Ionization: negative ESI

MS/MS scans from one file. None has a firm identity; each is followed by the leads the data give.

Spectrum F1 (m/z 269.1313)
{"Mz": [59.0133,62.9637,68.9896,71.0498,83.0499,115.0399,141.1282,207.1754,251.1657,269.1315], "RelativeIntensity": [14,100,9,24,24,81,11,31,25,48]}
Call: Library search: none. Formula: undetermined. Low-mass fragments fit 141.1282 C9H17O-, 83.0499 C5H7O-, 71.0498 C4H7O-.

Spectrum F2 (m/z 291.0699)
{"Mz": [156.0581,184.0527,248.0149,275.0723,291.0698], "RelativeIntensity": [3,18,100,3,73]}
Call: Likely 4-((4-Isopropoxyphenyl)sulfonyl)phenol, CC(C)Oc1ccc(S(=O)(=O)c2ccc(O)cc2)cc1 or a close isomer (C15H16O4S, [M-H]-). Estimated probability 0.72.
Structure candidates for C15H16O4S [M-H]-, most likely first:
4-((4-Isopropoxyphenyl)sulfonyl)phenol, CC(C)Oc1ccc(S(=O)(=O)c2ccc(O)cc2)cc1 37%
none of these 63%
Peaks:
184.0527: C12H8O2-•
248.0149: C12H8O4S-•
291.0698: C15H15O4S- precursor

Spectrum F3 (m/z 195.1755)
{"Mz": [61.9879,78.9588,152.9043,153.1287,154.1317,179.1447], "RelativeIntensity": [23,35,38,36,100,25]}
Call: Ion formula probably C13H23O-. Some main peaks are unassigned, so the spectrum may be mixed.

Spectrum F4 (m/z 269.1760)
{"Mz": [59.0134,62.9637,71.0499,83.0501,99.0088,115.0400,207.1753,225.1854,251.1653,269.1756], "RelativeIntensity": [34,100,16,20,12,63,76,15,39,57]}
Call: The ion is C15H25O4-. Estimated probability 1.00.
Peaks:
59.0134: C2H3O2-
71.0499: C4H7O-
83.0501: C5H7O-
99.0088: C4H3O3-
115.0400: C5H7O3-
207.1753: C14H23O-
225.1854: C14H25O2-
251.1653: C15H23O3-
269.1756: C15H25O4- precursor

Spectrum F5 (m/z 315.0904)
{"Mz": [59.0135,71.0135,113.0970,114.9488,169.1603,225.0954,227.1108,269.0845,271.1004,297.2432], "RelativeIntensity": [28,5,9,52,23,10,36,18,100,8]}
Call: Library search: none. Formula: undetermined. Mass differences fit CO2 to 271.1004, CH2O2 to 269.0845. Low-mass fragments fit 113.0970 C7H13O-, 59.0135 C2H3O2-.

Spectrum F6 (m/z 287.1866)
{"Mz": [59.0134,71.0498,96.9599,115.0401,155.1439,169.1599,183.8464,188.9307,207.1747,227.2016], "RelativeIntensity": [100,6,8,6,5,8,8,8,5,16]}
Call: Ion formula probably C15H27O5-. Estimated probability 0.58.
Peaks:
59.0134: C2H3O2-
71.0498: C4H7O-
115.0401: C5H7O3-
155.1439: C10H19O-
169.1599: C11H21O-
207.1747: C14H23O-

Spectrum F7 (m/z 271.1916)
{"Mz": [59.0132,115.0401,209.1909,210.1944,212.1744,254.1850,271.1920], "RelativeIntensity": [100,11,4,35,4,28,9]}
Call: Ion formula probably C15H27O4-. Estimated probability 0.58.
Peaks:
59.0132: C2H3O2-
115.0401: C5H7O3-
271.1920: C15H27O4- precursor

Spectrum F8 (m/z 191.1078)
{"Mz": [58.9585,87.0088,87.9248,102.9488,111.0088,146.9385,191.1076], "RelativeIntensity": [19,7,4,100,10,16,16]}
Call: Ion formula probably C12H15O2-. Some main peaks are unassigned, so the spectrum may be mixed.

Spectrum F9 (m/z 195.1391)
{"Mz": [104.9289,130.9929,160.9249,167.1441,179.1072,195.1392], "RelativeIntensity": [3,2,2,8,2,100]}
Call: C12H19O2-; most likely C12H20O2 as [M-H]-. No structure assigned. Estimated probability 0.88.
Peaks:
167.1441: C11H19O-
179.1072: C11H15O2-
195.1392: C12H19O2- precursor

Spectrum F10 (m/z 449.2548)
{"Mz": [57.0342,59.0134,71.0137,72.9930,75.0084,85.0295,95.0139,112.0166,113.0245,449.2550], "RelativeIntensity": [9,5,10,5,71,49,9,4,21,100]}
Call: Tentatively CC12C=CCC1C1CCC3CC(OC4OC(C(=O)O)C(O)C(O)C4O)CCC3(C)C1CC2 or a related isomer (C25H38O7, [M-H]-). Estimated probability 0.51.
Structure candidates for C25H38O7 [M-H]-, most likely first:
CC12C=CCC1C1CCC3CC(OC4OC(C(=O)O)C(O)C(O)C4O)CCC3(C)C1CC2 40%
none of these 60%
Peaks:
57.0342: C3H5O-
59.0134: C2H3O2-
71.0137: C3H3O2-
72.9930: C2HO3-
75.0084: C2H3O3-
85.0295: C4H5O2-
95.0139: C5H3O2-
113.0245: C5H5O3-
449.2550: C25H37O7- precursor

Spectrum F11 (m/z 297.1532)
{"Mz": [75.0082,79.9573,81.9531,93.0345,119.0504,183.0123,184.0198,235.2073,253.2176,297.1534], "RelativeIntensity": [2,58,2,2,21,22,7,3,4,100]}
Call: Tentatively 4-decan-3-ylbenzenesulfonic acid, CCCCCCCC(CC)c1ccc(S(=O)(=O)O)cc1 or a related isomer (C16H26O3S, [M-H]-). Class: Benzene and substituted derivatives. Estimated probability 0.50.
Structure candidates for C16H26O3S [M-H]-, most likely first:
4-decan-3-ylbenzenesulfonic acid, CCCCCCCC(CC)c1ccc(S(=O)(=O)O)cc1 26%
4-decan-5-ylbenzenesulfonic acid, CCCCCC(CCCC)c1ccc(S(=O)(=O)O)cc1 13%
C10-LAS, CCCCCCC(CCC)c1ccc(S(=O)(=O)O)cc1 10%
4-decan-2-ylbenzenesulfonic acid, CCCCCCCCC(C)c1ccc(S(=O)(=O)O)cc1 9%
none of these 42%
Peaks:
119.0504: C8H7O-
183.0123: C8H7O3S-
184.0198: C8H8O3S-•
297.1534: C16H25O3S- precursor

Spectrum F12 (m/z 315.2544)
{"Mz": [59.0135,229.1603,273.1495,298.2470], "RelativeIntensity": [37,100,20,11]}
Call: Ion formula probably C18H35O4-. Some main peaks are unassigned, so the spectrum may be mixed.

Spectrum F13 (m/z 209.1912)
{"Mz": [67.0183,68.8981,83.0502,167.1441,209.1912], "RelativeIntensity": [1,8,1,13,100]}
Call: C14H25O-; most likely C14H26O as [M-H]-. No structure assigned. Estimated probability 0.89.
Peaks:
67.0183: C4H3O-
83.0502: C5H7O-
167.1441: C11H19O-
209.1912: C14H25O- precursor

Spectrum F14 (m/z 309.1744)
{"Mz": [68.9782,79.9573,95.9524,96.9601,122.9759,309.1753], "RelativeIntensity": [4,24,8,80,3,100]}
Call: Likely C12-ae1s (tentative), CCCCCCCCCCCCOCCOS(=O)(=O)O or a close isomer (C14H30O5S, [M-H]-). Estimated probability 0.81.
Structure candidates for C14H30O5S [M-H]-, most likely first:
C12-ae1s (tentative), CCCCCCCCCCCCOCCOS(=O)(=O)O 81%
none of these 19%
Peaks:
96.9601: HO4S-
309.1753: C14H29O5S- precursor

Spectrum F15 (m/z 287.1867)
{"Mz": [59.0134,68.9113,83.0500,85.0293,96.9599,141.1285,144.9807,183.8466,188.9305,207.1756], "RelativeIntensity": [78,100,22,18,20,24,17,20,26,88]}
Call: Ion formula probably C15H27O5-. Estimated probability 0.79.
Peaks:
59.0134: C2H3O2-
83.0500: C5H7O-
85.0293: C4H5O2-
141.1285: C9H17O-
207.1756: C14H23O-
